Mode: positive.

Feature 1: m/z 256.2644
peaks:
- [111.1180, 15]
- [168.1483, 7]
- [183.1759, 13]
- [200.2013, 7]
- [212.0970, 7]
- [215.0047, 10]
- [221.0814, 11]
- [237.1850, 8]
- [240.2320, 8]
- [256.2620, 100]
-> Precursor loses C4H8 to 200.2013. Ion formula probably C16H34NO+. A better scan would help confirm this. RT = 567 s

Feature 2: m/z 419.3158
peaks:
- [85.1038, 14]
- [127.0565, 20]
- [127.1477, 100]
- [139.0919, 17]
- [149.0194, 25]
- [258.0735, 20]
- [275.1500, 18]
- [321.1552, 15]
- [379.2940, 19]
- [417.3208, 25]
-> Ion C26H43O4+, likely [M+H]+ of C26H42O4; structure open. Some main peaks are unassigned, so the spectrum may be mixed. RT = 524 s

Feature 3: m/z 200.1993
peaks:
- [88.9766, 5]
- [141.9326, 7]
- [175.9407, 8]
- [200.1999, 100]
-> Ion formula probably C12H26NO+. A better scan would help confirm this. RT = 498 s

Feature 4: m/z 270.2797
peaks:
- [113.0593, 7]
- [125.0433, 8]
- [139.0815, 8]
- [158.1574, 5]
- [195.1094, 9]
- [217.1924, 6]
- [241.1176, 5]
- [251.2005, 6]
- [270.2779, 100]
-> Ion formula probably C17H36NO+. A better scan would help confirm this. RT = 545 s

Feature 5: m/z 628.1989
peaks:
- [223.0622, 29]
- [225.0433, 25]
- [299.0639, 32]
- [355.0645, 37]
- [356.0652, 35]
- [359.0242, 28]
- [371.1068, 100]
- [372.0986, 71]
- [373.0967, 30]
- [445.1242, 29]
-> Reads as siloxane background ion. A better scan would help confirm this. (p = 0.93). RT = 495 s

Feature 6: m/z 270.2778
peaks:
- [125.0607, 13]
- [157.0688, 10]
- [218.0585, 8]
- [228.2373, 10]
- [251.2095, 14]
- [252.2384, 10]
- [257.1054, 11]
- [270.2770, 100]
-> Ion formula probably C17H36NO+. A better scan would help confirm this. RT = 579 s

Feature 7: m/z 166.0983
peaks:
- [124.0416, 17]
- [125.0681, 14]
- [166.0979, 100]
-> Ion formula probably C8H12N3O+. A better scan would help confirm this. RT = 524 s

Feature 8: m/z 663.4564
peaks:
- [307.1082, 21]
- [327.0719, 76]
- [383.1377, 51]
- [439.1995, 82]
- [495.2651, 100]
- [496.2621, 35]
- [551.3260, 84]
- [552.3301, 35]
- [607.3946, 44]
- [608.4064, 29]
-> Precursor loses C4H8 to 607.3946. Assigned ions: 607.3946 C38H56O4P+, 551.3260 C34H48O4P+, 495.2651 C30H40O4P+, 439.1995 C26H32O4P+, 383.1377 C22H24O4P+, 307.1082 C16H20O4P+. [M+H]+ of C42H63O4P, probably Tris(2,4-di-tert-butylphenyl)phosphate, CC(C)(C)c1ccc(OP(=O)(Oc2ccc(C(C)(C)C)cc2C(C)(C)C)Oc2ccc(C(C)(C)C)cc2C(C)(C)C)c(C(C)(C)C)c1. Class: Organic phosphoric acids and derivatives. (p = 0.80). RT = 552 s.
Chance of each structure for C42H63O4P [M+H]+: Tris(2,4-di-tert-butylphenyl)phosphate, CC(C)(C)c1ccc(OP(=O)(Oc2ccc(C(C)(C)C)cc2C(C)(C)C)Oc2ccc(C(C)(C)C)cc2C(C)(C)C)c(C(C)(C)C)c1, p=0.80 | something else, p=0.20

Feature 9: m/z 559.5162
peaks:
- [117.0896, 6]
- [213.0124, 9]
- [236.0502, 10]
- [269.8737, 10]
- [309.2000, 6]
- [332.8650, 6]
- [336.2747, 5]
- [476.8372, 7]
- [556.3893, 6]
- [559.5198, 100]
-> Ion formula probably C34H68N2NaO2+. This ion alone may not settle the call. RT = 501 s

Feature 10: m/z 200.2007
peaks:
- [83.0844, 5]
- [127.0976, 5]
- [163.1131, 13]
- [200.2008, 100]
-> Ion formula probably C12H26NO+. RT = 563 s

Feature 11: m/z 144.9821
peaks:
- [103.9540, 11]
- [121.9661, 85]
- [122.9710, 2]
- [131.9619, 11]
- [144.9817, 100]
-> Ion formula probably C5H2N2NaS+. A better scan would help confirm this. Some main peaks are unassigned, so the spectrum may be mixed. RT = 506 s

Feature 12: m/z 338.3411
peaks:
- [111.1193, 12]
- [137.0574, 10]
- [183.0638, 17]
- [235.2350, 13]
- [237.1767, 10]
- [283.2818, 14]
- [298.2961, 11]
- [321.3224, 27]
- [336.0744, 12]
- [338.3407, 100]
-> Ion formula probably C22H44NO+. A better scan would help confirm this. RT = 548 s

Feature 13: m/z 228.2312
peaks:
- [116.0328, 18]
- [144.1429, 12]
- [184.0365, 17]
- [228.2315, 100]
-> Ion formula C14H30NO+; adduct and structure open. A better scan would help confirm this. RT = 539 s

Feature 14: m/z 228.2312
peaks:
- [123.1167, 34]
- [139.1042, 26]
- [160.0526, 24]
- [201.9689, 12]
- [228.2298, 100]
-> Ion formula probably C14H30NO+. RT = 574 s

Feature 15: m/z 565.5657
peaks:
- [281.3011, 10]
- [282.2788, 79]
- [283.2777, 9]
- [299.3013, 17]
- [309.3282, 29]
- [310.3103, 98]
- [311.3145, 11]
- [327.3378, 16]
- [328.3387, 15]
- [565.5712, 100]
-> Formula candidates: C36H73N2O2+, score 0.43. RT = 580 s

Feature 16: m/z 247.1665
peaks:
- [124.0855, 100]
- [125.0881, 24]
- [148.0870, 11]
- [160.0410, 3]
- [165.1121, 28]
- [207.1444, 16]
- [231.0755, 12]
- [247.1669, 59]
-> Fragments: 165.1121 C8H13N4+, 124.0855 C6H10N3+. Ion formula probably C12H19N6+. (p = 0.58). RT = 516 s

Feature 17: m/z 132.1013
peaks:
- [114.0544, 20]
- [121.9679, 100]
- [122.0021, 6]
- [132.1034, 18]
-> Ion formula probably C6H14NO2+. Some main peaks are unassigned, so the spectrum may be mixed. RT = 517 s

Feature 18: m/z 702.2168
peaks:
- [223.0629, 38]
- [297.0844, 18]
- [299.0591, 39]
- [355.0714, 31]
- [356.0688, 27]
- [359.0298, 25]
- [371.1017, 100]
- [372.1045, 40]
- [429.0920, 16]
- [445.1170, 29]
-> Reads as siloxane background ion. (p = 0.95). RT = 521 s

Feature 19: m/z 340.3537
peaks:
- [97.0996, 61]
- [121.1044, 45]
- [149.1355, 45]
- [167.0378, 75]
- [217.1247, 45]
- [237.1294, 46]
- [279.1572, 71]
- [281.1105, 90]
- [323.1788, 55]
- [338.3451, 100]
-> Ion formula probably C22H46NO+. A better scan would help confirm this. RT = 536 s

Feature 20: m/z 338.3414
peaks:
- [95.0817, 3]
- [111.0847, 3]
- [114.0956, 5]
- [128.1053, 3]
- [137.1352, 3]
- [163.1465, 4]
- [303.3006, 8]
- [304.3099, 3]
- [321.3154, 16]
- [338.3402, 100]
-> Precursor loses NH3 to 321.3154. Peaks explained: 321.3154 C22H41O+, 163.1465 C12H19+. Ion C22H44NO+, likely [M+H]+ of C22H43NO; structure open. RT = 504 s

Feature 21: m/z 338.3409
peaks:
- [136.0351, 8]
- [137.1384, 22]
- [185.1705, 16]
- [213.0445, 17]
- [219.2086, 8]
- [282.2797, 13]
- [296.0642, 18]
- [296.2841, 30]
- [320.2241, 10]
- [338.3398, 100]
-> Precursor loses C4H8 to 282.2797. Ion formula C22H44NO+; adduct and structure open. A better scan would help confirm this. RT = 584 s

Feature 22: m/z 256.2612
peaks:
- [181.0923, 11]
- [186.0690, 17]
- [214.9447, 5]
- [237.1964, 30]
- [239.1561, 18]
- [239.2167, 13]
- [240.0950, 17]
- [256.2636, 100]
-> Ion formula probably C16H34NO+. A better scan would help confirm this. RT = 551 s

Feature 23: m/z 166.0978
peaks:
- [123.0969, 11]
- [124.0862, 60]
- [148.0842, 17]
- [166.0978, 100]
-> Precursor loses C2H2O to 124.0862. Ion C8H12N3O+, likely [M+H]+ of C8H11N3O; structure open. A better scan would help confirm this. (p = 0.81). RT = 595 s

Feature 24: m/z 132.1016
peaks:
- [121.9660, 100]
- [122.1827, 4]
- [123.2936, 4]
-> Ion formula probably C6H14NO2+. A better scan would help confirm this. Some main peaks are unassigned, so the spectrum may be mixed. RT = 512 s

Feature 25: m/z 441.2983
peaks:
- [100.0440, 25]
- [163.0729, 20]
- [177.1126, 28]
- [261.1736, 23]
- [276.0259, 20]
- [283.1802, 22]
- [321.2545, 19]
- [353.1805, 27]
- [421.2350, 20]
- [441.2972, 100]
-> Ion formula probably C26H42NaO4+. This ion alone may not settle the call. RT = 531 s

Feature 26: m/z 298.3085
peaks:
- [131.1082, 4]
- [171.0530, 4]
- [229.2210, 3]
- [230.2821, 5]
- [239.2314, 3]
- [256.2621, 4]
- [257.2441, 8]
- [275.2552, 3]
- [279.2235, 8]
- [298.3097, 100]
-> Precursor loses C3H6 to 256.2621. Ion formula C19H40NO+; adduct and structure open. A better scan would help confirm this. RT = 496 s

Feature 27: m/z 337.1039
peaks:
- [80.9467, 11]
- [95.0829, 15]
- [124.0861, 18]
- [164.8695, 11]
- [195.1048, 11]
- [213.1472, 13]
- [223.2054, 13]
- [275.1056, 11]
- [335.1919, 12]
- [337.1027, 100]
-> Ion formula probably C18H18NaO5+. A better scan would help confirm this. RT = 499 s

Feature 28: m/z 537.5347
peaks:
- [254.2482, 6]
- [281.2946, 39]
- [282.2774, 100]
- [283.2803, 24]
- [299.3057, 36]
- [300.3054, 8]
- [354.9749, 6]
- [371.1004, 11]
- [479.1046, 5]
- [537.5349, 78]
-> [M+H]+ of C34H68N2O2; a weak lead is N-[2-(hexadecanoylamino)ethyl]hexadecanamide, CCCCCCCCCCCCCCCC(=O)NCCNC(=O)CCCCCCCCCCCCCCC or something close to it. Class: Fatty Acyls. A better scan would help confirm this. (p = 0.63). RT = 498 s.
Chance of each structure for C34H68N2O2 [M+H]+: N-[2-(hexadecanoylamino)ethyl]hexadecanamide, CCCCCCCCCCCCCCCC(=O)NCCNC(=O)CCCCCCCCCCCCCCC, p=0.63 | something else, p=0.37

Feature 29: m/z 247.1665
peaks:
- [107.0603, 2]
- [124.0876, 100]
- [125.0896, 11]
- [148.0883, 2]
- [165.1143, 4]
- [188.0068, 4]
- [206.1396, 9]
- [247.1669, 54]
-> Ion formula probably C12H19N6+. A better scan would help confirm this. (p = 0.90). RT = 595 s

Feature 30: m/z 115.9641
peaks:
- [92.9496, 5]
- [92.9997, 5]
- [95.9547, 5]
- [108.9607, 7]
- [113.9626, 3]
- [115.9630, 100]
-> Reads as inorganic or metal-containing ion. A better scan would help confirm this. (p = 0.76). RT = 598 s

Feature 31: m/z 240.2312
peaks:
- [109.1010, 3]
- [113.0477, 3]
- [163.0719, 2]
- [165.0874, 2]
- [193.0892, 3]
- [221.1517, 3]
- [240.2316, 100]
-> Ion formula probably C15H30NO+. A better scan would help confirm this. RT = 532 s

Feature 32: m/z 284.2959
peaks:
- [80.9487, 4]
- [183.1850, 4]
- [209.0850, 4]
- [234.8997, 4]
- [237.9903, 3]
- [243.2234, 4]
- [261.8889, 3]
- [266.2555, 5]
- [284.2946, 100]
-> Ion formula C18H38NO+; adduct and structure open. A better scan would help confirm this. RT = 504 s

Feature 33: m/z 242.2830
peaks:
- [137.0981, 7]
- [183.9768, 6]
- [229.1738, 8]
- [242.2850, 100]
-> Ion formula probably C16H36N+. RT = 512 s

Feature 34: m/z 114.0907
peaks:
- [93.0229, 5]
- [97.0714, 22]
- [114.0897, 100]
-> Ion formula probably C6H12NO+. May be an in-source fragment. RT = 515 s

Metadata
MS platform: maXis
Run details: run type: blank
Project: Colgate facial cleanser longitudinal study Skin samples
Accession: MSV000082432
